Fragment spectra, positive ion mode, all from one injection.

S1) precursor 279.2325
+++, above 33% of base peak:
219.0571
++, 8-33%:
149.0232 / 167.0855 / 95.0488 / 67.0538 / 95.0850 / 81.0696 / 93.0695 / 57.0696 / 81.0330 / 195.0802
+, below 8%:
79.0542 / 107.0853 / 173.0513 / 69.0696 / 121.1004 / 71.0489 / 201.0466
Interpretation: Composition C18H31O2+; not identified further. Much of the strong signal is not assigned to this ion. Elutes at 8.6 min.

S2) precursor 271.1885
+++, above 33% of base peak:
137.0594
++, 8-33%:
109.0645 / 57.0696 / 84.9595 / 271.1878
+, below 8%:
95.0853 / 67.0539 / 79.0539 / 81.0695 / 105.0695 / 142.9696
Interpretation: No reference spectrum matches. Tentative formulas, best first: C13H28NaO4+ (86% of fragment height). Elutes at 8.7 min.

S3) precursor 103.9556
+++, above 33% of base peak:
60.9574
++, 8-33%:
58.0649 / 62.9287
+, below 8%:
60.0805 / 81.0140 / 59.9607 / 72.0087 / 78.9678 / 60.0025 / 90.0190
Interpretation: Likely inorganic or metal-containing ion. Elutes at 8.8 min.

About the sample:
Method: Orbitrap ID-X, LC-MS/MS
Run type: blank
Project: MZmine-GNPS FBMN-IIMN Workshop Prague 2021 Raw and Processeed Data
